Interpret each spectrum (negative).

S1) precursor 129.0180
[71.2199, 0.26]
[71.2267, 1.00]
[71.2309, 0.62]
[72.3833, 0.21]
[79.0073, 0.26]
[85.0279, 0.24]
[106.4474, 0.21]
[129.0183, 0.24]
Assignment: Likely inorganic or metal-containing ion. A better scan would help confirm this. Estimated probability 0.78. The spectrum may be mixed. Eluted at 36.2 min. Collision energy 21.5.

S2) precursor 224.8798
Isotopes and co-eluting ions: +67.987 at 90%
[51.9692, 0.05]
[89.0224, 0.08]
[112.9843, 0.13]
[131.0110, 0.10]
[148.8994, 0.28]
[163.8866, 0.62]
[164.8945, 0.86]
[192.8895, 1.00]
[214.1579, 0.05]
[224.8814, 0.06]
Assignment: Likely inorganic or metal-containing ion. Estimated probability 0.80. Eluted at 36.2 min. Collision energy 21.5.

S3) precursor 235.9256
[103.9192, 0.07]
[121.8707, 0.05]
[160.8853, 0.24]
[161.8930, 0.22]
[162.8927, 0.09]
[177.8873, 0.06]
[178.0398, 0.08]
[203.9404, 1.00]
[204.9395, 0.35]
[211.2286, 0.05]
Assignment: Likely inorganic or metal-containing ion. Estimated probability 0.80. The spectrum may be mixed. Eluted at 36.2 min. Collision energy 21.5.

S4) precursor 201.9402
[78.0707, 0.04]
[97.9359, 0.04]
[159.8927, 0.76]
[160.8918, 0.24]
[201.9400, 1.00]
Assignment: Likely inorganic or metal-containing ion. A better scan would help confirm this. Estimated probability 0.78. Eluted at 36.2 min. Collision energy 21.5.

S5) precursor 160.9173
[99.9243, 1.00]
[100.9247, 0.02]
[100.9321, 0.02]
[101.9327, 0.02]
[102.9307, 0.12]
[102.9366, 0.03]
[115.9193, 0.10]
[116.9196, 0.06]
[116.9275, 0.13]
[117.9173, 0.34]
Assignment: Likely inorganic or metal-containing ion. Estimated probability 0.80. The spectrum may be mixed. Eluted at 36.3 min. Collision energy 21.5.

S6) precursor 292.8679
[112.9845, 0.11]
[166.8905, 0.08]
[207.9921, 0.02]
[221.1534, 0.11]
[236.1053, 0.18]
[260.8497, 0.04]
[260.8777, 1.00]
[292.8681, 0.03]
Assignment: Likely inorganic or metal-containing ion. Estimated probability 0.80. Eluted at 36.3 min. Collision energy 21.5.

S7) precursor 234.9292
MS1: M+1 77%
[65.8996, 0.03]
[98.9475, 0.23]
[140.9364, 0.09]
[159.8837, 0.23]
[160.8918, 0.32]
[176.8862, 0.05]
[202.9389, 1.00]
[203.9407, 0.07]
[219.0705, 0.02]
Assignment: Likely inorganic or metal-containing ion. Estimated probability 0.80. Eluted at 36.3 min. Collision energy 21.5.

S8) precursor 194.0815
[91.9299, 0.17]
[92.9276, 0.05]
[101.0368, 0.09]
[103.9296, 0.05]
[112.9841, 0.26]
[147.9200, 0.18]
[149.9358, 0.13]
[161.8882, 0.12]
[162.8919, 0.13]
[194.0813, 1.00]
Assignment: Likely inorganic or metal-containing ion. Estimated probability 0.80. The spectrum may be mixed. Eluted at 36.3 min. Collision energy 21.5.

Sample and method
Species: Solanum lycopersicum
MS platform: Thermo Q Exactive Plus Orbitrap
Treatment: hypoxia (48 h waterlogging)
Material: roots
Extract: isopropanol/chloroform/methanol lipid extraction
Method: C30 reversed phase, negative mode
Strain: Moneymaker
Run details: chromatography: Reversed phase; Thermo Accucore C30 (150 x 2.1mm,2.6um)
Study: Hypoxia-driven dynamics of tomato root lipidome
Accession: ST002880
